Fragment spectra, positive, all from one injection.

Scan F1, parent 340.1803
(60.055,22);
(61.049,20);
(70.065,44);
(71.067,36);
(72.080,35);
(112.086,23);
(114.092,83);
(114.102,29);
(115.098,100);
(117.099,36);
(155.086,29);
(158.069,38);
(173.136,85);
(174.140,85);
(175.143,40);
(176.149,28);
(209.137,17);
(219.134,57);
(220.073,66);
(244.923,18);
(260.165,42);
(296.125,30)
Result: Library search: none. No confident formula. By mass alone: 72.080 C4H10N+, 70.065 C4H8N+. Often a marker: 70.065 (proline immonium); isomers are possible. RT 7.3 min.

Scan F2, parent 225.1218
(70.067,4);
(82.997,10);
(83.033,7);
(84.080,100) "C5H10N+ (loss of C6H7NO3)";
(85.063,4);
(86.061,2);
(95.064,3);
(96.042,2);
(96.048,10);
(96.081,14) "C6H10N+ (loss of C5H7NO3)";
(105.031,3);
(110.068,2);
(110.080,3);
(124.020,3);
(130.088,12);
(193.005,1);
(207.020,1);
(209.023,6)
Result: Ion formula C11H17N2O3+; adduct and structure open. This scan alone may not settle the call. RT 7.3 min.
Candidates, with the chance of each: 2-amino-6-(3-hydroxypyridin-1-ium-1-yl)hexanoic acid, NC(CCCC[n+]1cccc(O)c1)C(=O)O as [M]+: 19% | NC(CCCCn1ccc(=O)cc1)C(=O)O as [M+H]+ (in silico): 5% | other: 76%

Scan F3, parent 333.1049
(70.065,57) "C4H8N+";
(98.075,17);
(98.984,49) "C2H4KO2+";
(109.074,27) "C6H9N2+";
(110.075,51);
(114.055,30) "C5H8NO2+";
(115.087,19) "C5H11N2O+";
(116.071,47) "C5H10NO2+";
(122.076,23);
(124.086,23);
(125.088,23);
(128.070,44) "C6H10NO2+";
(133.101,12) "C10H13+";
(169.116,100);
(171.091,23);
(198.116,15);
(203.124,20);
(211.109,15);
(235.128,24) "C9H19N2O5+ (loss of C2H3KO2)";
(242.107,38);
(253.149,22);
(289.161,42)
Result: C11H22KN2O7+; most likely C11H22N2O7 as [M+K]+. No structure assigned. This ion alone may not settle the call. RT 7.4 min.

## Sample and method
Study design: Metabolites in vinegar were profiled by UPLC-QTOF-MS.
Preparation in this study: UPLC-QTOF-MS of vinegar, positive mode.
Sample metadata: method: positive mode UPLC-QTOF; run type: pooled QC
Project: Analysis of metabolites in vinegar using UPLC-Qtof-MS
Keywords: vinegar
